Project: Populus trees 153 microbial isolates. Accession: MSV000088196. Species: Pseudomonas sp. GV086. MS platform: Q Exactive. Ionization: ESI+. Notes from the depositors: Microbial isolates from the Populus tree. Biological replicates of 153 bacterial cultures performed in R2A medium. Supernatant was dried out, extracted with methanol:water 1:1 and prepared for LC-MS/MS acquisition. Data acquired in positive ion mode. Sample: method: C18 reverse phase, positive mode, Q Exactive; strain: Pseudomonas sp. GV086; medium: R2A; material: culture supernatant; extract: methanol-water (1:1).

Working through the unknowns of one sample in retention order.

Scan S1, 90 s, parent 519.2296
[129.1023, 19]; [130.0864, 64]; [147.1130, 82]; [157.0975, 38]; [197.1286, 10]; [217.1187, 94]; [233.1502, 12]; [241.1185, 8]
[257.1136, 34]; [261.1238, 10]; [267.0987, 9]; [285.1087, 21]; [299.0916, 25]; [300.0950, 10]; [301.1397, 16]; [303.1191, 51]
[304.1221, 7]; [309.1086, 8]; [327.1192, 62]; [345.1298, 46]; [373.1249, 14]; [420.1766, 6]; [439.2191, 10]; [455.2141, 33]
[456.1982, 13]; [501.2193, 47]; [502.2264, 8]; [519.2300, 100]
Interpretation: Tentative composition C21H35N4O11+. Confidence 0.56.
Peak formulas, by exact mass: 129.1023 = C6H13N2O+; 130.0864 = C6H12NO2+; 147.1130 = C6H15N2O2+; 157.0975 = C7H13N2O2+; 197.1286 = C10H17N2O2+; 217.1187 = C9H17N2O4+; 233.1502 = C10H21N2O4+; 241.1185 = C11H17N2O4+; 257.1136 = C11H17N2O5+; 261.1238 = C14H17N2O3+; 267.0987 = C12H15N2O5+; 285.1087 = C12H17N2O6+; 301.1397 = C13H21N2O6+; 303.1191 = C12H19N2O7+; 309.1086 = C14H17N2O6+; 327.1192 = C14H19N2O7+ (C7H16N2O4 lost); 345.1298 = C14H21N2O8+ (C7H14N2O3 lost); 373.1249 = C15H21N2O9+ (C6H14N2O2 lost); 420.1766 = C20H26N3O7+ (CH9NO4 lost); 455.2141 = C20H31N4O8+ (CH2O2 + H2O lost); 456.1982 = C20H30N3O9+ (CH5NO2 lost); 501.2193 = C21H33N4O10+ (H2O lost); 519.2300 = precursor

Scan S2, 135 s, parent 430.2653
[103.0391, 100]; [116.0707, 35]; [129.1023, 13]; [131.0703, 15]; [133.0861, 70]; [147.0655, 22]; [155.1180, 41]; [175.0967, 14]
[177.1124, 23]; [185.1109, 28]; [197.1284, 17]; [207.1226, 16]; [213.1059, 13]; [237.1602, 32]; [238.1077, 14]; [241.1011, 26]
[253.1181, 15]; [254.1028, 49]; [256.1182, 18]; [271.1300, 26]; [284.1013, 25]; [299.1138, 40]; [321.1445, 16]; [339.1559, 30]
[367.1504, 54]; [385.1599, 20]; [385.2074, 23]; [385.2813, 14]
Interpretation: Tentative composition C18H40NO10+. This scan alone may not settle the call. Much of the strong signal is not assigned to this ion.

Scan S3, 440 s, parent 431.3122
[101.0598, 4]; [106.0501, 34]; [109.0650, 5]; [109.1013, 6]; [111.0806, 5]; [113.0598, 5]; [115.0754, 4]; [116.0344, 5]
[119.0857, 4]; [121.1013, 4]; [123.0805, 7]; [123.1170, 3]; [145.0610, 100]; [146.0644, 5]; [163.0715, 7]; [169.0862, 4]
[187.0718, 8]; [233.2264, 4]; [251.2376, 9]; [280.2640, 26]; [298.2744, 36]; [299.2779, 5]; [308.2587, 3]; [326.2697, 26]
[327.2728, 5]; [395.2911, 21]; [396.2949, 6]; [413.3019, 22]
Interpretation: Tentatively N-3-hydroxy-13-methyl-hexadecanoyl glycyl-serine, CC(C)CCCCCCCCCCCC(O)CC(=O)NCC(=O)NC(CO)C(=O)O or a related isomer (C22H42N2O6, [M+H]+). Confidence 0.61.
Ranked candidates for C22H42N2O6 [M+H]+: N-3-hydroxy-13-methyl-hexadecanoyl glycyl-serine, CC(C)CCCCCCCCCCCC(O)CC(=O)NCC(=O)NC(CO)C(=O)O, p=0.61; CCCCCCCCCCCCCCC(O)CC(=O)NCC(=O)NC(CO)C(=O)O (in silico), p=0.04; none of these, p=0.35
Peak formulas, by exact mass: 101.0598 = C5H9O2+; 106.0501 = C3H8NO3+; 109.0650 = C7H9O+; 109.1013 = C8H13+; 111.0806 = C7H11O+; 113.0598 = C6H9O2+; 116.0344 = C4H6NO3+; 123.0805 = C8H11O+; 145.0610 = C5H9N2O3+; 163.0715 = C5H11N2O4+; 169.0862 = C9H13O3+; 187.0718 = C7H11N2O4+; 251.2376 = C17H31O+ (C5H12N2O5 lost); 280.2640 = C18H34NO+ (C4H9NO5 lost); 298.2744 = C18H36NO2+ (C4H7NO4 lost); 326.2697 = C19H36NO3+ (C3H7NO3 lost); 395.2911 = C22H39N2O4+ (2 H2O lost); 413.3019 = C22H41N2O5+ (H2O lost)

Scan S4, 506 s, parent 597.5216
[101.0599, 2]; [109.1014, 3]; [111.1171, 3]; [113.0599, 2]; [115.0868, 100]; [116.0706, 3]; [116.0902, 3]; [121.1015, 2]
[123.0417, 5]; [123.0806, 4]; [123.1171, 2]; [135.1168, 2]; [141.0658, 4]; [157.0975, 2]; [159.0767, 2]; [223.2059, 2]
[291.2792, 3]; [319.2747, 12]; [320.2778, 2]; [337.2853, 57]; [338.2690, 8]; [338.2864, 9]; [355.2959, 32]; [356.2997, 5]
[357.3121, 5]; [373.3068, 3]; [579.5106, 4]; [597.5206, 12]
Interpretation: C35H69N2O5+; most likely C35H68N2O5 as [M+H]+. No structure assigned. Confidence 0.99.
Ranked candidates for C35H68N2O5 [M+H]+: CCCCCCCCCCCCC(CC(=O)NC(CCCN)C(=O)O)OC(=O)CCCCCCCCCCCC(C)C (in silico), p=0.07; CC(C)CCCCCCCCCCCC(=O)OC(CCCCCCCCCC(C)C)CC(=O)NC(CCCN)C(=O)O (in silico), p=0.05; none of these, p=0.88
Peak formulas, by exact mass: 115.0868 = C5H11N2O+; 123.0806 = C8H11O+; 141.0658 = C6H9N2O2+; 319.2747 = C20H35N2O+; 337.2853 = C20H37N2O2+; 338.2690 = C20H36NO3+; 355.2959 = C20H39N2O3+; 357.3121 = C20H41N2O3+; 597.5206 = precursor

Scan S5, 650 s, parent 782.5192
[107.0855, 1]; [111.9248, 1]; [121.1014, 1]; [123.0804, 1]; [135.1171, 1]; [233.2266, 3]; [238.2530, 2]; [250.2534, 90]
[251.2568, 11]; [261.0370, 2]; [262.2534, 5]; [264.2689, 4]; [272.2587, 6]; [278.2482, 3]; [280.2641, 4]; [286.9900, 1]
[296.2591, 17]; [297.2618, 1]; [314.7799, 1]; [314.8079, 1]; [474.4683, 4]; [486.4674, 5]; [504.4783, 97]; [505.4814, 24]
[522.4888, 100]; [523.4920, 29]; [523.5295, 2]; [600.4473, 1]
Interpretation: Likely the lipid PI-Cer 33:1;O3 (C39H76NO12P, [M+H]+). Confidence 0.74.
Peak formulas, by exact mass: 250.2534 = C17H32N+; 262.2534 = C18H32N+; 272.2587 = C16H34NO2+; 280.2641 = C18H34NO+; 296.2591 = C18H34NO2+; 486.4674 = C33H60NO+; 504.4783 = C33H62NO2+; 522.4888 = C33H64NO3+
